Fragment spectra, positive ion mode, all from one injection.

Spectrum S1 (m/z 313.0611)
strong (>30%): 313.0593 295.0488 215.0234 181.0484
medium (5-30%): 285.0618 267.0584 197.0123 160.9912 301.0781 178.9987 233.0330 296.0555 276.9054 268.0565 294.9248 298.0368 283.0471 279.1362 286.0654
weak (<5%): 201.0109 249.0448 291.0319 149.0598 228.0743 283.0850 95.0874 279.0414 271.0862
Neutral losses: H2O to 295.0488. Tentative formulas, best first: C13H14ClN2O5+ (71% of fragment height). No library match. RT = 197 s

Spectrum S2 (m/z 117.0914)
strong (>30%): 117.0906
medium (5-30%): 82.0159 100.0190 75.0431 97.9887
Ion C6H13O2+, likely [M+H]+ of C6H12O2; structure open. RT = 206 s

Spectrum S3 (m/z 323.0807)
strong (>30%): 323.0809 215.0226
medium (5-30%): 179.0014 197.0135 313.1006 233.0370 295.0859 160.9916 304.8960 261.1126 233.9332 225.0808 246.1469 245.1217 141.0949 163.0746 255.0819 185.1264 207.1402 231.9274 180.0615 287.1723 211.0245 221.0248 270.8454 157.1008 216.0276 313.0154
Neutral losses: CO to 295.0859. Tentative formulas, best first: C13H15N4O4S+ (61% of fragment height). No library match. RT = 241 s

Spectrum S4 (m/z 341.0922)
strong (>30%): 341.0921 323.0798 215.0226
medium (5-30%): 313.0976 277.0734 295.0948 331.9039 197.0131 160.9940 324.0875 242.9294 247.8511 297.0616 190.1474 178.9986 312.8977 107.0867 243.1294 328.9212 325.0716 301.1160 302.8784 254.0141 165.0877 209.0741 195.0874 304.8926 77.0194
Neutral losses: H2O to 323.0798, CO to 313.0976, CH2O2 + H2O to 277.0734. No formula scored well. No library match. RT = 245 s

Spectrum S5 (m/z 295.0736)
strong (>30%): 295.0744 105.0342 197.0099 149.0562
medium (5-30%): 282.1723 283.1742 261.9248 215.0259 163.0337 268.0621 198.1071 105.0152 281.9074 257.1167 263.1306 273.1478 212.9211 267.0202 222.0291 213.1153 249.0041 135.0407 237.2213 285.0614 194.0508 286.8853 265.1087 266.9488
Neutral losses: HCN to 268.0621, C5H8O4 to 163.0337. No formula scored well. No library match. RT = 359 s

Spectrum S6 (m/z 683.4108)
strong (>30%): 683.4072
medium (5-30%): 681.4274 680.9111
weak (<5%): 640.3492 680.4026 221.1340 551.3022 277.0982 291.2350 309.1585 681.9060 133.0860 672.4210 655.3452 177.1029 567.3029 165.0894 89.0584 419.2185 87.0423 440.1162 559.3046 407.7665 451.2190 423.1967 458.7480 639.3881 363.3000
No formula scored well. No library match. RT = 376 s

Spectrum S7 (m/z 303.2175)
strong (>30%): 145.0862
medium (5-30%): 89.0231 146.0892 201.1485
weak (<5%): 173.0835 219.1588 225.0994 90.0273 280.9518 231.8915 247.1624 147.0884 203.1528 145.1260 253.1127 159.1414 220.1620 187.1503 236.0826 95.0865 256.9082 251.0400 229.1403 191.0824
Likely dibutyl 2-butoxybutanedioate, CCCCOC(=O)CC(OCCCC)C(=O)OCCCC (C16H30O5, [M+H]+). RT = 401 s.
Fragment ions: m/z 201.1485 C11H21O3+; m/z 145.0862 C7H13O3+; m/z 89.0231 C3H5O3+
Ranked candidates for C16H30O5 [M+H]+: dibutyl 2-butoxybutanedioate, CCCCOC(=O)CC(OCCCC)C(=O)OCCCC, p=0.71; bis(2-methylpropyl) 2-(2-methylpropoxy)butanedioate, CC(C)COC(=O)CC(OCC(C)C)C(=O)OCC(C)C, p=0.03; other, p=0.26

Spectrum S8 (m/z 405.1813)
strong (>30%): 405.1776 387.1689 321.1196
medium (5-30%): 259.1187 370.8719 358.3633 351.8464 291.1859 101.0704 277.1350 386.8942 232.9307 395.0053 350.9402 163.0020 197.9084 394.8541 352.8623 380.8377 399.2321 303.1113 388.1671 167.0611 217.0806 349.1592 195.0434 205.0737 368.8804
Neutral losses: H2O to 387.1689. No formula scored well. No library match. RT = 402 s

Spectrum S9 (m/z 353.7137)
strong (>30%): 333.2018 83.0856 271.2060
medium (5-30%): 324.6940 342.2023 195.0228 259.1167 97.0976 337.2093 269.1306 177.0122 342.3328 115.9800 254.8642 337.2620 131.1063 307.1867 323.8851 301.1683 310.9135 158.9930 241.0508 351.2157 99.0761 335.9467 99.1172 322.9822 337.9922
No formula scored well. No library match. RT = 435 s

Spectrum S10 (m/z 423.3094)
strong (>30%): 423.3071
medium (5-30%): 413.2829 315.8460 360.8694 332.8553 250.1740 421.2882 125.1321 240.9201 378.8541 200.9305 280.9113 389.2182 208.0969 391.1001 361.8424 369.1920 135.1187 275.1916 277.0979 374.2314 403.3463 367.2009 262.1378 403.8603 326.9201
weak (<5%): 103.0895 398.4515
No formula scored well. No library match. RT = 449 s

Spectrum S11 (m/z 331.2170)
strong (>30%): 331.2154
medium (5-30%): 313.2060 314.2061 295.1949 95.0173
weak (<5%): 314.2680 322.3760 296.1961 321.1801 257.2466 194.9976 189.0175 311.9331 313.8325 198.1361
Neutral losses: H2O to 313.2060, 2 H2O to 295.1949. No formula scored well. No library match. RT = 457 s

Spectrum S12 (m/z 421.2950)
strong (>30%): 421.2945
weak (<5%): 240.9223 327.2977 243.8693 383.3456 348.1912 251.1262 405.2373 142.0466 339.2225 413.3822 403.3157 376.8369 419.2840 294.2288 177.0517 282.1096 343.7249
Ion formula C23H42NaO5+; adduct and structure open. This ion alone may not settle the call. RT = 462 s

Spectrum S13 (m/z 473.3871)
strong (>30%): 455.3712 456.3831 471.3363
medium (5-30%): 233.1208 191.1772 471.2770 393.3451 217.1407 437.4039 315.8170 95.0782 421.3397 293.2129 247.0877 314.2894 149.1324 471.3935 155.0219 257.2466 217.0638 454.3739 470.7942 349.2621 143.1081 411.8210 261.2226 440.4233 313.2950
Ion formula C27H53O6+; adduct and structure open. This scan alone may not settle the call. Much of the strong signal is not assigned to this ion. RT = 469 s

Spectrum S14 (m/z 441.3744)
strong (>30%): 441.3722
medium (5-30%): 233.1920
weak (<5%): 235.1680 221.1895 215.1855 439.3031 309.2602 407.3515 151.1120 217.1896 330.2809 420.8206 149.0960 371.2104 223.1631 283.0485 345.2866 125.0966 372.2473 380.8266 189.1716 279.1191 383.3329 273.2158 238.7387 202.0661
Ion formula probably C30H49O2+. RT = 484 s

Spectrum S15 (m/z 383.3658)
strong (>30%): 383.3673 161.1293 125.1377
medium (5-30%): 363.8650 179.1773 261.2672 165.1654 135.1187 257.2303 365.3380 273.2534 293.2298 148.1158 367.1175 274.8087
No formula scored well. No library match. RT = 486 s

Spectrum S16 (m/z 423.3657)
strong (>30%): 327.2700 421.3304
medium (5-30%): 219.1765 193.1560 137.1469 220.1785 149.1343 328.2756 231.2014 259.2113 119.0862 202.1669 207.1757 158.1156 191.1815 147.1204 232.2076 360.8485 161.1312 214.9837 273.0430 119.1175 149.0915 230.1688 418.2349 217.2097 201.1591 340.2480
No formula scored well. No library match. RT = 502 s

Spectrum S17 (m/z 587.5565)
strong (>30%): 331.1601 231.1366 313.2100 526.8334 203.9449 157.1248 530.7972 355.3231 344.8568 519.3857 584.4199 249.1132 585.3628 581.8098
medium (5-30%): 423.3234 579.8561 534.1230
Ion formula C36H72N2NaO2+; adduct and structure open. This ion alone may not settle the call. RT = 508 s

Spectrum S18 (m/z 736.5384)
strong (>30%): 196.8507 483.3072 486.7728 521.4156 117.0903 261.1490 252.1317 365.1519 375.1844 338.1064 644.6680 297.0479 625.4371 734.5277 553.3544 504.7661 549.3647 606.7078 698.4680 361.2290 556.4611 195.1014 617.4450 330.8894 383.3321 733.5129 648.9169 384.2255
Ion formula probably C40H75NNaO9+. This ion alone may not settle the call. RT = 516 s

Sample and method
Acquired on: maXis
Run type: blank
Method: C18 reverse phase, ESI positive, maXis
Project: Shiseido skin samples
